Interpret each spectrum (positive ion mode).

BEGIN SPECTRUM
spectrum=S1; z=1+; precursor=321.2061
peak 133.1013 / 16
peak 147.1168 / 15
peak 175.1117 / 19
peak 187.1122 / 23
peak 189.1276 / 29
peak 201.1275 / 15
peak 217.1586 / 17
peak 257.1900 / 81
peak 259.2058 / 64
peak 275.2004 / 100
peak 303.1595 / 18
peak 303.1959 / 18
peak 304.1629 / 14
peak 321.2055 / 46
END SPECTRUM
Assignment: Neutral losses: H2O to 303.1959, CH2O2 to 275.2004, CH2O2 + H2O to 257.1900. C19H29O4+; most likely C19H28O4 as [M+H]+. No structure assigned. Confidence 0.88. tR 9.2 min.

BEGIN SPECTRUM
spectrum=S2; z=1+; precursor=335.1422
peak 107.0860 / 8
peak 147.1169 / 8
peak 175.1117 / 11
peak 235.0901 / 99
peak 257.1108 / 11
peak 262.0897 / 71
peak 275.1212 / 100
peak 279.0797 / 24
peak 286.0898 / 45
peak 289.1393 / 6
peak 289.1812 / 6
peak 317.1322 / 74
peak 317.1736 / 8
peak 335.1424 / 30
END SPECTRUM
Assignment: Neutral losses: H2O to 317.1322, C4H8 to 279.0797, C2H4O2 to 275.1212. Low-mass fragments fit 147.1169 C11H15+, 107.0860 C8H11+. No confident formula. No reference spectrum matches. tR 9.2 min.

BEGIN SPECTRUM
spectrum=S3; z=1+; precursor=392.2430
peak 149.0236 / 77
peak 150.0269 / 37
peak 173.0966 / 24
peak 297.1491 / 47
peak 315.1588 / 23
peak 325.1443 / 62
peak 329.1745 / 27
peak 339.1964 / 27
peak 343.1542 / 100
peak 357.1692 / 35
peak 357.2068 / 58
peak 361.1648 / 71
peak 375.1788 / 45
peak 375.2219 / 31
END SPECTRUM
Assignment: Neutral losses: H2O + NH3 to 357.2068. C22H34NO5+; most likely C22H30O5 as [M+NH4]+. No structure assigned. Confidence 0.83. tR 9.2 min.

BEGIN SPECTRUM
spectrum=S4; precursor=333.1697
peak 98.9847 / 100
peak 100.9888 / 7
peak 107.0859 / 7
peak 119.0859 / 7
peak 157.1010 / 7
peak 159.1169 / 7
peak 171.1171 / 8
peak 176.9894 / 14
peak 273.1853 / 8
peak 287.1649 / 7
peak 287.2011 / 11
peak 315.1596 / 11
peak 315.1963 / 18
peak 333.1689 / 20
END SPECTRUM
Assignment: Neutral losses: H2O to 315.1596. Ion formula C19H25O5+; adduct and structure open. This scan alone may not settle the call. Some main peaks are unassigned, so the spectrum may be mixed. tR 9.3 min.

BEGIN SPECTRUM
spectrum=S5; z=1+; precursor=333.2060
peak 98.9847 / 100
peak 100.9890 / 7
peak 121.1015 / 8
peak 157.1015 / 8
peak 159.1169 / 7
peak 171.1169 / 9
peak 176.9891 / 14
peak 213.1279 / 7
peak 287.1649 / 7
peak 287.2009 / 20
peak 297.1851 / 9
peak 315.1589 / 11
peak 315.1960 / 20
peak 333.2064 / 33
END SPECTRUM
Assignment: Neutral losses: H2O to 315.1960, CH2O2 to 287.2009. Ion formula C20H29O4+; adduct and structure open. Some main peaks are unassigned, so the spectrum may be mixed. tR 9.3 min.

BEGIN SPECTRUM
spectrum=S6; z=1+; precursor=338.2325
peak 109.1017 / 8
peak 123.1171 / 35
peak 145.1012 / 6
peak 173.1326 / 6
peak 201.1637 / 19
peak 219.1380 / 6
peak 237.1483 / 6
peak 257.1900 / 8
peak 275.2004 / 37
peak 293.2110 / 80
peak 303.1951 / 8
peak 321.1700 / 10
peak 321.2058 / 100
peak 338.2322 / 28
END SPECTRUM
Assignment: Neutral losses: CH3NO to 293.2110. C19H32NO4+; most likely C19H28O4 as [M+NH4]+. No structure assigned. tR 9.3 min.

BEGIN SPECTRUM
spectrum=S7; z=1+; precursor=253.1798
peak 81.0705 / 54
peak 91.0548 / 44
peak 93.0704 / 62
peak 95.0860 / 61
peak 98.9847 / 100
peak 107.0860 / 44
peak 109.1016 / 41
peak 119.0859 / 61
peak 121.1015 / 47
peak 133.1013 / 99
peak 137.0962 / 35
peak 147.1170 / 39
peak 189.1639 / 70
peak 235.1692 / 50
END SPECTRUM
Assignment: Neutral losses: H2O to 235.1692, CH2O2 + H2O to 189.1639. Ion formula C15H25O3+; adduct and structure open. Confidence 1.00. tR 9.3 min.

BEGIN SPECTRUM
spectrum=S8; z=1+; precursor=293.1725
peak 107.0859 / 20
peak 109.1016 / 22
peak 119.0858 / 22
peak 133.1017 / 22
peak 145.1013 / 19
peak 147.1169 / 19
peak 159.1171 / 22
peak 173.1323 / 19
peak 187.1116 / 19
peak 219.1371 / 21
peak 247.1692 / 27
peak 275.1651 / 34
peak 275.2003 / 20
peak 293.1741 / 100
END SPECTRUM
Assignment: C15H26NaO4+; most likely C15H26O4 as [M+Na]+. No structure assigned. Another ion of the same compound would help confirm this. Confidence 0.71. tR 9.3 min.

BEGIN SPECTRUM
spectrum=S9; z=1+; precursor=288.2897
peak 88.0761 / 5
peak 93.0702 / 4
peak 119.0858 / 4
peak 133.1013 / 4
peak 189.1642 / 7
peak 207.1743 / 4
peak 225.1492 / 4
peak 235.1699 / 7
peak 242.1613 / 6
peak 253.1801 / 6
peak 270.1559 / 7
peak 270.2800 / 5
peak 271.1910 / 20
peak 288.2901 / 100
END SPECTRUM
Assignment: Neutral losses: H2O to 270.2800. Tentative composition C17H38NO2+. tR 9.3 min.

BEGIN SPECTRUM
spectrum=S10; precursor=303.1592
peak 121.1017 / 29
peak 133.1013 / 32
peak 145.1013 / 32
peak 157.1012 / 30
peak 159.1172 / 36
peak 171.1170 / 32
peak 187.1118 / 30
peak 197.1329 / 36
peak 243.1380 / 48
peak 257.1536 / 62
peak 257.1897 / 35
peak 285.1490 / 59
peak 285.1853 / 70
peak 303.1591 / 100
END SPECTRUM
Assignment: Neutral losses: H2O to 285.1490, CH2O2 to 257.1536, C2H4O2 to 243.1380, C5H8O4 to 171.1170. Ion formula C18H23O4+; adduct and structure open. Confidence 1.00. tR 9.4 min.

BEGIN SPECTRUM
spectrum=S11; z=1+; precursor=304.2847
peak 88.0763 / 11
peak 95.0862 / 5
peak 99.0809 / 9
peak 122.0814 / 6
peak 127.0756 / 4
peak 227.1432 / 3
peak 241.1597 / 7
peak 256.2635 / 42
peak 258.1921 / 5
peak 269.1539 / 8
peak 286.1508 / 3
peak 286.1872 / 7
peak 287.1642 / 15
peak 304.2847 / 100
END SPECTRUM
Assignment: Tentative composition C17H38NO3+. Confidence 0.86. tR 9.4 min.

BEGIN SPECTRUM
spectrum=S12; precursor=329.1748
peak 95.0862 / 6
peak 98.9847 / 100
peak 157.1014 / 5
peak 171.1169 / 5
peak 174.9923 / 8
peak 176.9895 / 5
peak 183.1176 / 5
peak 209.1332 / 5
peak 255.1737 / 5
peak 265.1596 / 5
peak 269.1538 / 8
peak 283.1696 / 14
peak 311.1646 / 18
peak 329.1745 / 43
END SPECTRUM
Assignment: Neutral losses: H2O to 311.1646, CH2O2 to 283.1696. Ion formula C20H25O4+; adduct and structure open. Some main peaks are unassigned, so the spectrum may be mixed. tR 9.4 min.

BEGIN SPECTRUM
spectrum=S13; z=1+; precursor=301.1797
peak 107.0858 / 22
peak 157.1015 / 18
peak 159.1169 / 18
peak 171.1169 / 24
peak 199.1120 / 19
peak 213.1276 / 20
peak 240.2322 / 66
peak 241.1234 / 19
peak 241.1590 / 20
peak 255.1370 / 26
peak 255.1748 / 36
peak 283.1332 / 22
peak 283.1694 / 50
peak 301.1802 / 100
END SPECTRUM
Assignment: Neutral losses: H2O to 283.1694, CH2O2 to 255.1748, C2H4O2 to 241.1590. Ion formula C19H25O3+; adduct and structure open. Confidence 1.00. tR 9.5 min.

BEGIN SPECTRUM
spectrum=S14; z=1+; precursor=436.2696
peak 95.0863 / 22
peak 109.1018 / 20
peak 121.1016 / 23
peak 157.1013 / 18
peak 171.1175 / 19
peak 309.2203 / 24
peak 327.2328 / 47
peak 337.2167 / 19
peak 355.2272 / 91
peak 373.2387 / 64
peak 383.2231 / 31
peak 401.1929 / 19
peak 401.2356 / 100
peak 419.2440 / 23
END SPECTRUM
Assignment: Neutral losses: NH3 to 419.2440. C24H38NO6+; most likely C24H34O6 as [M+NH4]+. No structure assigned. Confidence 0.98. tR 9.5 min.
Possible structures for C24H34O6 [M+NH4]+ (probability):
  0.16 CC(C)C1=CC23CCC4C(C)(C(=O)O)CCCC4(C)C2CC1C(C(=O)O)C3C(=O)O
  0.04 CC(C)C1=CC23CCC4C(C)(C(=O)O)CCCC4(C)C2CC1C(OC=O)C3C(=O)O
  0.80 not listed

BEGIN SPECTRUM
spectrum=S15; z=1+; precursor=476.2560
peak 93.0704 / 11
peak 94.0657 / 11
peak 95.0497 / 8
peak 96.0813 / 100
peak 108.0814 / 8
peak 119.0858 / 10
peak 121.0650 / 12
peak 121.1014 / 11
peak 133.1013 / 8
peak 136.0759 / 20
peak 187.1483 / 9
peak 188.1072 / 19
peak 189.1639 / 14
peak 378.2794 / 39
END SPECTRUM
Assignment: Neutral losses: H3PO4 to 378.2794. Low-mass fragments fit 136.0759 C8H10NO+, 121.0650 C8H9O+, 96.0813 C6H10N+. Possible markers: 136.0759 (tyrosine immonium). Formula candidates: C26H39NO5P+ (100% of fragment height). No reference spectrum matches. tR 9.5 min.

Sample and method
Source given for the study: environmental samples
Instrument: Q Exactive
Preparation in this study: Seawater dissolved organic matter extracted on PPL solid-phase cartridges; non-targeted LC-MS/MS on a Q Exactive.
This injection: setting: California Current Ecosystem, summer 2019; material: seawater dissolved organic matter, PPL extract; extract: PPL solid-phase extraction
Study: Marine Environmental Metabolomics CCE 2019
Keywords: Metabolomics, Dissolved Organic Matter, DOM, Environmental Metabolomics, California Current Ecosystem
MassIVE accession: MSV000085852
